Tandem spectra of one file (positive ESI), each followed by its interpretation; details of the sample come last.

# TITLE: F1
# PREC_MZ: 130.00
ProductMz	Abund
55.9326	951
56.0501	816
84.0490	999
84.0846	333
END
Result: Reads as inorganic or metal-containing ion. A better scan would help confirm this. tR 7.6 min.

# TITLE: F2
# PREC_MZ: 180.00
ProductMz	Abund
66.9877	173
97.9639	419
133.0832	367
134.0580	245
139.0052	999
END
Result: Probably not a sample metabolite as such: calcium adduct ion, CaC6H8N2S+. tR 7.6 min.

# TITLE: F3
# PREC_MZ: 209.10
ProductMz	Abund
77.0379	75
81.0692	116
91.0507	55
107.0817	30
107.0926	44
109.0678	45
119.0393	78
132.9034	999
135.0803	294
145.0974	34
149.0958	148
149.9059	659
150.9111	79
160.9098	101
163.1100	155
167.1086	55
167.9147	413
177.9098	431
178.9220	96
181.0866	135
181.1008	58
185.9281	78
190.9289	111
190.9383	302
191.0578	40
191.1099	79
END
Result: Reads as inorganic or metal-containing ion. tR 7.6 min.

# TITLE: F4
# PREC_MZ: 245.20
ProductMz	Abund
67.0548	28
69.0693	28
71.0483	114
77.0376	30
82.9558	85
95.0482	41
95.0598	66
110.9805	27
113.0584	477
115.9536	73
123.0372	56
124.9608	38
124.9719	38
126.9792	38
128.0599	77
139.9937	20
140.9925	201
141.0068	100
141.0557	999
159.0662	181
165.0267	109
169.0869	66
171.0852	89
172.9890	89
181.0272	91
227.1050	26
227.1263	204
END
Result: Reads as inorganic or metal-containing ion. A better scan would help confirm this. tR 7.6 min.

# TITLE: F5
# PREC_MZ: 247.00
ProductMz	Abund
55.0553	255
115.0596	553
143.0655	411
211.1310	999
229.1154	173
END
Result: Reads as inorganic or metal-containing ion. A better scan would help confirm this. tR 7.6 min.

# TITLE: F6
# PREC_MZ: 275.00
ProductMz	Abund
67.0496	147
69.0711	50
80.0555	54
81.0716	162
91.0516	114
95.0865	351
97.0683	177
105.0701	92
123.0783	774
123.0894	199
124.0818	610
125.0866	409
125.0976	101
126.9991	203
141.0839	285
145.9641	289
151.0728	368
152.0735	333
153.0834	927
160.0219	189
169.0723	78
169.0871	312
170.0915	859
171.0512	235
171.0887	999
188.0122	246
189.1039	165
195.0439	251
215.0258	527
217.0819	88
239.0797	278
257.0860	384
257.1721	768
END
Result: No confident match or formula. tR 7.6 min.

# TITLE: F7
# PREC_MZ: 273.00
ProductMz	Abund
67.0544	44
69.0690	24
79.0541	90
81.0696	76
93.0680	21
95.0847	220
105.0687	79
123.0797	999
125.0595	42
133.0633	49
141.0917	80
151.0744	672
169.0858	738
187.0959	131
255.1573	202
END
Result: Not annotated. tR 7.6 min.

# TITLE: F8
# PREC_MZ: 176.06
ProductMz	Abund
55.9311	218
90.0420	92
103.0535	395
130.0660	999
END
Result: Reads as inorganic or metal-containing ion. A better scan would help confirm this. tR 7.6 min.

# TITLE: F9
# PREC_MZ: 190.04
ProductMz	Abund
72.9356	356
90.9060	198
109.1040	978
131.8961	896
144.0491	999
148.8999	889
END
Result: Reads as inorganic or metal-containing ion. tR 7.6 min.

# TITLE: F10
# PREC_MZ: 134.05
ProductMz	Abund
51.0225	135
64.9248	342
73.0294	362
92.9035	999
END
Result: Reads as inorganic or metal-containing ion. A better scan would help confirm this. tR 7.6 min.

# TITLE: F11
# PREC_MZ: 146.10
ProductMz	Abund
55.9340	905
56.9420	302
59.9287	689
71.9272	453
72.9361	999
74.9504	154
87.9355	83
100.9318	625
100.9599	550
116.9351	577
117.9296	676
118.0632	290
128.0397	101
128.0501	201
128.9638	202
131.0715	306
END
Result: Reads as inorganic or metal-containing ion. tR 7.6 min.

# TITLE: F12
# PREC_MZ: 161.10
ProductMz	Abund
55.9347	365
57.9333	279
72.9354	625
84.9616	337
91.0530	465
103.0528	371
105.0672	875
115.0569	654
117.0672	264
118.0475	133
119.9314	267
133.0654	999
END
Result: Reads as inorganic or metal-containing ion. A better scan would help confirm this. tR 7.6 min.

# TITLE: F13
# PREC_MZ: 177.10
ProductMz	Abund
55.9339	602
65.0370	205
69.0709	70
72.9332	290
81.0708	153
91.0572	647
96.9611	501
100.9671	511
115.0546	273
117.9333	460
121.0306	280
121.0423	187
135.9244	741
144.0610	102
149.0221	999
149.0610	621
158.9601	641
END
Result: Reads as inorganic or metal-containing ion. A better scan would help confirm this. tR 7.6 min.

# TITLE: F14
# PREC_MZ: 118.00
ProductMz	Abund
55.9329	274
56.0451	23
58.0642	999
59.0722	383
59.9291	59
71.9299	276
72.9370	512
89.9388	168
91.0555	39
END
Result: Reads as inorganic or metal-containing ion. tR 7.6 min.

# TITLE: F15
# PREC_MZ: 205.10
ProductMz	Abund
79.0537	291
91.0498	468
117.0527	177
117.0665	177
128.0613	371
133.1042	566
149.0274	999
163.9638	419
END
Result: Reads as inorganic or metal-containing ion. A better scan would help confirm this. tR 7.6 min.

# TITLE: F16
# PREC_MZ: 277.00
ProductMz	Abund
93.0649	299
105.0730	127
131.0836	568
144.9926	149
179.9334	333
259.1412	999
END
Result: Reads as inorganic or metal-containing ion. A better scan would help confirm this. tR 7.6 min.

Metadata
Species: Mus musculus
MS platform: ABI Sciex 5600 TripleTOF
Preparation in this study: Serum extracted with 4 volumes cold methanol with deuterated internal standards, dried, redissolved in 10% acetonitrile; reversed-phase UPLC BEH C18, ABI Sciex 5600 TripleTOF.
Genotype: Ahr heterozygous (Ahr+/-)
Treatment: none (chow diet)
Material: serum
Sample: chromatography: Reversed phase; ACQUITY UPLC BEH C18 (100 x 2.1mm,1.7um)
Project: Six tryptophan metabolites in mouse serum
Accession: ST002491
